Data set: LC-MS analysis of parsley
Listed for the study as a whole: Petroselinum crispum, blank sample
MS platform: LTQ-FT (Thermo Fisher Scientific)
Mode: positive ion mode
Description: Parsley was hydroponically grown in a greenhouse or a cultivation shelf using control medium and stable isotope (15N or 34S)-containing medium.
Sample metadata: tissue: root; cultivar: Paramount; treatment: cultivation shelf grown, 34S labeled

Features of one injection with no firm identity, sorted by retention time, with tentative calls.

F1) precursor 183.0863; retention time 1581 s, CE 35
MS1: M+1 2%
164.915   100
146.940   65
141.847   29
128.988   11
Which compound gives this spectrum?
Tentative composition C6H15O6+. Much of the strong signal is not assigned to this ion.

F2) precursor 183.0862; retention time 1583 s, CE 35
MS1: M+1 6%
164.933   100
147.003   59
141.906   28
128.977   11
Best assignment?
Tentative composition C6H15O6+. This scan alone may not settle the call. Much of the strong signal is not assigned to this ion.

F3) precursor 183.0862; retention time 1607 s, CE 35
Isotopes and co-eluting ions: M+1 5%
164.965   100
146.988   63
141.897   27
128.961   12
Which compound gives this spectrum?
Tentative composition C6H15O6+. Much of the strong signal is not assigned to this ion.

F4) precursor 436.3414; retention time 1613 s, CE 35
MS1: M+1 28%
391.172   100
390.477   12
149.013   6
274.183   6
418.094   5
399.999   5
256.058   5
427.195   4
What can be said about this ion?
Tentative composition C26H46NO4+. Much of the strong signal is not assigned to this ion.

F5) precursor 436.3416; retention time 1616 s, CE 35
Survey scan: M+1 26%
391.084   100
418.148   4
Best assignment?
Tentative composition C26H46NO4+. Much of the strong signal is not assigned to this ion.

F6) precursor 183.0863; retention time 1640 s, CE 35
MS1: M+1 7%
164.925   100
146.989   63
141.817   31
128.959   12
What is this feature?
Tentative composition C6H15O6+. Much of the strong signal is not assigned to this ion.

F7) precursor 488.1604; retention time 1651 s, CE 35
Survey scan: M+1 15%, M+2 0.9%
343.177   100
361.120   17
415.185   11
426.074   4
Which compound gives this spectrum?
Ranked ion formulas (unconfirmed): C20H31N3O7PS+ 0.08. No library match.

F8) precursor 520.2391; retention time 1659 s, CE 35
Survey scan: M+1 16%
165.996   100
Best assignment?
Ranked ion formulas (unconfirmed): C19H44N3O7P2S+ 0.14. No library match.

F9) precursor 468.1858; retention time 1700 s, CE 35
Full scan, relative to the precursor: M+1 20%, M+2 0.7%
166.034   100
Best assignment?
Ranked ion formulas (unconfirmed): C22H30NO10+ 0.48. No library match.

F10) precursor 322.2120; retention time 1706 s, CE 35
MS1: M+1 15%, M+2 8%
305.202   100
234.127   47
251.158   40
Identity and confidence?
Tentative composition C17H28N3O3+. This scan alone may not settle the call. Much of the strong signal is not assigned to this ion.

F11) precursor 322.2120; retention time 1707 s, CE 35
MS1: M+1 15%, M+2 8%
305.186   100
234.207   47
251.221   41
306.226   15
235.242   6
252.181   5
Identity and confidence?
Tentative composition C17H28N3O3+.

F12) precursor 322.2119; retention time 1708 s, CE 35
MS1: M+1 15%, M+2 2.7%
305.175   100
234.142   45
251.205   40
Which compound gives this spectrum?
Tentative composition C17H28N3O3+. This scan alone may not settle the call.

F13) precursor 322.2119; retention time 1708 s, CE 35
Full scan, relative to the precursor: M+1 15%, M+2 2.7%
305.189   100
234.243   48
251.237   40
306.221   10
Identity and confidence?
Tentative composition C17H28N3O3+. This scan alone may not settle the call.

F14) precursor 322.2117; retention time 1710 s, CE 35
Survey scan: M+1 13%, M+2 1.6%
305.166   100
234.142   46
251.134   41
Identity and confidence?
Tentative composition C17H28N3O3+. This scan alone may not settle the call. Much of the strong signal is not assigned to this ion.

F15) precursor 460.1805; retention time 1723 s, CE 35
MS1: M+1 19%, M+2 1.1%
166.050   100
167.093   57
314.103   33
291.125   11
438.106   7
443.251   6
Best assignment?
Ranked ion formulas (unconfirmed): C20H30NO11+ 0.86. If right, neutral C20H26O11, [M+NH4]+. Under C20H30NO11+: fragment formulas: 314.103 C17H16NO5+, 166.050 C8H8NO3+. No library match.

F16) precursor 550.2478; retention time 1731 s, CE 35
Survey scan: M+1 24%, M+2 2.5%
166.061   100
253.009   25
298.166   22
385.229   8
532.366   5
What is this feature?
No confident formula. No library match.

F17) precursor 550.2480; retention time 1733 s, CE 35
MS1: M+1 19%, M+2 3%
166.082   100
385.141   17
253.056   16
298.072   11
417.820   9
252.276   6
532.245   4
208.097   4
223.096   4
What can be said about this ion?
No confident formula. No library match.

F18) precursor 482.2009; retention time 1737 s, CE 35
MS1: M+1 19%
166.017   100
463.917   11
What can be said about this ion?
No confident formula. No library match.

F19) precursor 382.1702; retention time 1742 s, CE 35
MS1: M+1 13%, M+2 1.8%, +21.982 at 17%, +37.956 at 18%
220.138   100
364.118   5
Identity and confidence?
Ranked ion formulas (unconfirmed): C18H29N3O2PS+ 0.19. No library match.
